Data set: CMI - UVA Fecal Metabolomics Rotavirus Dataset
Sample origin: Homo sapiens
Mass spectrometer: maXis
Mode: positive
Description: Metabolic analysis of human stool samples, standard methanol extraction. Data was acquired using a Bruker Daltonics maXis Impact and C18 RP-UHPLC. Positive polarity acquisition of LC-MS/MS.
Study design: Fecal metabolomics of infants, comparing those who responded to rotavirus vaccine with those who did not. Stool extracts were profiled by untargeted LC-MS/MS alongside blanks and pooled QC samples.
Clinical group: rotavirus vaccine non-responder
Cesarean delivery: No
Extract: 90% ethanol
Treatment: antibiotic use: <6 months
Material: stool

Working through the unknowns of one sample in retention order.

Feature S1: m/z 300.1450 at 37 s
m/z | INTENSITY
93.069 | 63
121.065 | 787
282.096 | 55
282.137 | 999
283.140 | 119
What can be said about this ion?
Best ion formula, uncertain: C14H22NO6+. A better scan would help confirm this.

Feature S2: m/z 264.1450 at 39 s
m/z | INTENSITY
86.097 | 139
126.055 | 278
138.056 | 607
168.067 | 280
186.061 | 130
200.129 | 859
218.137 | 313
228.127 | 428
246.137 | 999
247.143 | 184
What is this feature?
Losses from the precursor: CH2O2 + H2O to 200.129. Best ion formula, uncertain: C11H22NO6+. A better scan would help confirm this.

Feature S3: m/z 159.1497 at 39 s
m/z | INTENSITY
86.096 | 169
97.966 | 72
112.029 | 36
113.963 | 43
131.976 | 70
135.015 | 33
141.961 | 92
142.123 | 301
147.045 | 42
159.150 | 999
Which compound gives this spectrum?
Losses from the precursor: NH3 to 142.123. C8H19N2O+; most likely C8H18N2O as [M+H]+. No structure assigned. Estimated probability 0.73.
Possible structures for C8H18N2O [M+H]+ (probability): C3:0 Cadaverine, CCC(=O)NCCCCCN (10%); CC(=O)CNCCCCCN (in silico) (4%); not listed (86%)

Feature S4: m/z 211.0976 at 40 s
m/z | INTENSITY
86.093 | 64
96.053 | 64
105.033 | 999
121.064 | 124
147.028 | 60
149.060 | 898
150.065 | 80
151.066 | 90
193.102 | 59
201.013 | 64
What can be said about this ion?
C11H15O4+; most likely C11H14O4 as [M+H]+. No structure assigned. Class: Benzene and substituted derivatives. Estimated probability 0.82.
Possible structures for C11H14O4 [M+H]+ (probability): 2-(2-Hydroxyethoxy)ethyl benzoate, O=C(OCCOCCO)c1ccccc1 (39%); 2-(methoxymethoxy)ethyl benzoate, COCOCCOC(=O)c1ccccc1 (6%); not listed (55%)

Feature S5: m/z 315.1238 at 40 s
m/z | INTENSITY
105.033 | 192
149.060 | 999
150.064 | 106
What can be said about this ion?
C18H19O5+; most likely C18H18O5 as [M+H]+. No structure assigned. A better scan would help confirm this. Estimated probability 0.78.
Possible structures for C18H18O5 [M+H]+ (probability): Diethylene glycol dibenzoate, O=C(OCCOCCOC(=O)c1ccccc1)c1ccccc1 (31%); not listed (69%)

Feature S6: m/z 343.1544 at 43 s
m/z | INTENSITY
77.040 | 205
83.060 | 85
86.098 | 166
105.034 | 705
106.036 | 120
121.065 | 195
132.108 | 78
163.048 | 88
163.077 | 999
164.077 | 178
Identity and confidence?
Small ions: 121.065 C8H9O+, 83.060 C4H7N2+. No formula scored well. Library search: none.

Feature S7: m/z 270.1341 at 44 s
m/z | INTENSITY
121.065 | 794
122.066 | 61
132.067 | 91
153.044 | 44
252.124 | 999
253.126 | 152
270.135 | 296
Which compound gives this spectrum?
Composition C13H20NO5+; not identified further. A better scan would help confirm this.

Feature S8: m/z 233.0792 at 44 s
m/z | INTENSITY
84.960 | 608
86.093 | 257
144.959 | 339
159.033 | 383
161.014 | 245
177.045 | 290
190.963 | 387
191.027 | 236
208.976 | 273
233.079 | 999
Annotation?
Composition C11H14NaO4+; not identified further. This ion alone may not settle the call. Some main peaks are unassigned, so the spectrum may be mixed.

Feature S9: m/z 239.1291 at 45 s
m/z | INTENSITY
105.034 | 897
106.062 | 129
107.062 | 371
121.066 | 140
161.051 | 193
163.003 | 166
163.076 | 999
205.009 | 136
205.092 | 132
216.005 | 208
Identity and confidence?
C13H19O4+; most likely C13H18O4 as [M+H]+. No structure assigned. A better scan would help confirm this. Estimated probability 0.82.
Possible structures for C13H18O4 [M+H]+ (probability): 1-(2-hydroxypropoxy)propan-2-yl benzoate, CC(O)COCC(C)OC(=O)c1ccccc1 (28%); 1-(1-hydroxypropan-2-yloxy)propan-2-yl benzoate, CC(CO)OCC(C)OC(=O)c1ccccc1 (3%); not listed (69%)

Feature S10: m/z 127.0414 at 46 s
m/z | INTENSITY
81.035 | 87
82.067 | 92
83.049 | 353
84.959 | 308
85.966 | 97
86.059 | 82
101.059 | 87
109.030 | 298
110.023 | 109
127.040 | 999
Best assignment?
Losses from the precursor: H2O to 109.030, CH2O2 to 81.035. No formula scored well. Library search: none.

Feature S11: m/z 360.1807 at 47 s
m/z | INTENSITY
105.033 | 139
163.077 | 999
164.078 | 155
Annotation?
Composition C20H26NO5+; not identified further. A better scan would help confirm this.

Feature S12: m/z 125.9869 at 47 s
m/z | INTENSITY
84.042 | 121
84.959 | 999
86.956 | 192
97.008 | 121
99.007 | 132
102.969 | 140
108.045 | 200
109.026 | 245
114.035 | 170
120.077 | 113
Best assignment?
Reads as inorganic or metal-containing ion. A better scan would help confirm this. Estimated probability 0.78.

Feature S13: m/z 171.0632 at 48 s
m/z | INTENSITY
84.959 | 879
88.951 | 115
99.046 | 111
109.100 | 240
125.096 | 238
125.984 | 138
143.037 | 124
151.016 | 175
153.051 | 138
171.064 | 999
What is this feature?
Best ion formula, uncertain: C6H12NaO4+. This ion alone may not settle the call. Some main peaks are unassigned, so the spectrum may be mixed.

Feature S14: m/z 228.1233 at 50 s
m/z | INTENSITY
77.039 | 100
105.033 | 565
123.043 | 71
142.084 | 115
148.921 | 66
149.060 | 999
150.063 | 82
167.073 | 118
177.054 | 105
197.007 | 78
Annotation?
Best ion formula, uncertain: C11H18NO4+. Estimated probability 0.55.

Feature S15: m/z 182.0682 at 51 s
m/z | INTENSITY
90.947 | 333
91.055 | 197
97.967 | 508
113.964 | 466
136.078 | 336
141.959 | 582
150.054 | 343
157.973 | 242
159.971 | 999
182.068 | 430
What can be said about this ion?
Best ion formula, uncertain: C6H8N5O2+. The call may need more than this one scan. Some main peaks are unassigned, so the spectrum may be mixed.
